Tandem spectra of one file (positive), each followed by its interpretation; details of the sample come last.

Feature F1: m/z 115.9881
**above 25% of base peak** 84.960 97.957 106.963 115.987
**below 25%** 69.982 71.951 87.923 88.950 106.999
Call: Reads as inorganic or metal-containing ion. Eluted at 1274 s.

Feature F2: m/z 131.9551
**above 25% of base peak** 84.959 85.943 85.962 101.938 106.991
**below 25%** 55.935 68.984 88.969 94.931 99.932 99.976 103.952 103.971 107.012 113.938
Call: Reads as inorganic or metal-containing ion. Eluted at 1288 s.

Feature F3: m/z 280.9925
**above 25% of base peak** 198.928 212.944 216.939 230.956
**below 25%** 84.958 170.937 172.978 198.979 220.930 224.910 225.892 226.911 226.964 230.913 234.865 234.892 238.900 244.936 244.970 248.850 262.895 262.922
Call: Reads as inorganic or metal-containing ion. Eluted at 1301 s.

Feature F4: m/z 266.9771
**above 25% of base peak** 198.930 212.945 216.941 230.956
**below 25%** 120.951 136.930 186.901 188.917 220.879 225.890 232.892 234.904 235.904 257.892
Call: Reads as inorganic or metal-containing ion. Eluted at 1256 s.

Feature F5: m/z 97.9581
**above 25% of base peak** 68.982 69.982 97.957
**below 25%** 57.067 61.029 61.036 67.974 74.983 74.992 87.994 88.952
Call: Reads as inorganic or metal-containing ion. Eluted at 1456 s.

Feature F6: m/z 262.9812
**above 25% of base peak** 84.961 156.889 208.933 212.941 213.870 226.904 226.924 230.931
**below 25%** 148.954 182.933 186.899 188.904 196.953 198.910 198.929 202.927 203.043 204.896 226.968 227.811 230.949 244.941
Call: Reads as inorganic or metal-containing ion. Eluted at 1269 s.

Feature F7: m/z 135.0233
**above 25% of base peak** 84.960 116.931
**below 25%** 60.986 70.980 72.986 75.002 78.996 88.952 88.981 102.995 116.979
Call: Reads as inorganic or metal-containing ion. Eluted at 1363 s.

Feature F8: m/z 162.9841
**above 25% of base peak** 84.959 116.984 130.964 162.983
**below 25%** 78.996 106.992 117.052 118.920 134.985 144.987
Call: Reads as inorganic or metal-containing ion. Eluted at 1371 s.

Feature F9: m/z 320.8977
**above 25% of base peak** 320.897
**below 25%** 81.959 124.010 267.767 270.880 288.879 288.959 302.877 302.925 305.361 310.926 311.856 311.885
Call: Reads as inorganic or metal-containing ion. Eluted at 1266 s.

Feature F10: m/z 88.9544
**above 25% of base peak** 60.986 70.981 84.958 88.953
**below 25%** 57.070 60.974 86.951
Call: Reads as inorganic or metal-containing ion. Eluted at 1477 s.

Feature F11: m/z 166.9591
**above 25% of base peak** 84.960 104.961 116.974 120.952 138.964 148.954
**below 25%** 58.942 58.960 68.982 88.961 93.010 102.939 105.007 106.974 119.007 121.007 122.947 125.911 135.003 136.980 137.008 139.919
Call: Reads as inorganic or metal-containing ion. Eluted at 1487 s.

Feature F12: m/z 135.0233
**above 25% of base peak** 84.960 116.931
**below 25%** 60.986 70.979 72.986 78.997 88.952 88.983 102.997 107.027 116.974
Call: Reads as inorganic or metal-containing ion. Eluted at 1424 s.

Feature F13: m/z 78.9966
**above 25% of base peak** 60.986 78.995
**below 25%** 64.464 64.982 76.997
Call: Reads as inorganic or metal-containing ion. Eluted at 1242 s.

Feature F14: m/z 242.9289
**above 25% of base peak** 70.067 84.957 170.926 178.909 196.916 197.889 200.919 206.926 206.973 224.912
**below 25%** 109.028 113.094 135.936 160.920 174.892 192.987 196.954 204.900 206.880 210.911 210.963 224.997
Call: Reads as inorganic or metal-containing ion. Eluted at 1261 s.

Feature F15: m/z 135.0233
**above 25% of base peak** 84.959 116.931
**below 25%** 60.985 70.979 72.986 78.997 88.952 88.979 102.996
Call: Reads as inorganic or metal-containing ion. Eluted at 1474 s.

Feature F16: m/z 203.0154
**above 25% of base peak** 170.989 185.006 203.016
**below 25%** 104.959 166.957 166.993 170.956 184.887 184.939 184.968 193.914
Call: Reads as inorganic or metal-containing ion. A better scan would help confirm this. Eluted at 1324 s.

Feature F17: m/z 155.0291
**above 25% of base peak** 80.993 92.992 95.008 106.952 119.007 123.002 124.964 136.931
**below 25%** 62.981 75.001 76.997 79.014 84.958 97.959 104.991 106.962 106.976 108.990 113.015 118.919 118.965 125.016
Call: Precursor loses CH4O to 123.002, C2H4O2 to 95.008. Eluted at 1283 s.

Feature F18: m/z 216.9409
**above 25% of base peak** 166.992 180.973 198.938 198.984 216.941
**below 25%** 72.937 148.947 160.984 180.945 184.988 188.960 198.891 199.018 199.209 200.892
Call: Reads as inorganic or metal-containing ion. Eluted at 1421 s.

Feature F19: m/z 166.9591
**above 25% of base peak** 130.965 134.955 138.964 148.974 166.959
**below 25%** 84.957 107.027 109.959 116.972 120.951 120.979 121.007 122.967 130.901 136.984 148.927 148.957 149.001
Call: Reads as inorganic or metal-containing ion. Eluted at 1398 s.

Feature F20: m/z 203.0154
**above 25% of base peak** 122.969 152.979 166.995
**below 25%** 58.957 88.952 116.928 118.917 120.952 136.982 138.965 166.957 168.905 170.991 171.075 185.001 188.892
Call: Reads as inorganic or metal-containing ion. Eluted at 1385 s.

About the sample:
Organism or sample type: Mus musculus
MS platform: 6545 Q-TOF LC/MS
Material: bronchoalveolar lavage fluid
Treatment: IL-4 engineered extracellular vesicles
Extract: chloroform-methanol-water (1:3:1)
Health: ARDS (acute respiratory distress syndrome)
Latitude and longitude as deposited: 40.00 N, 83.02 W
Title: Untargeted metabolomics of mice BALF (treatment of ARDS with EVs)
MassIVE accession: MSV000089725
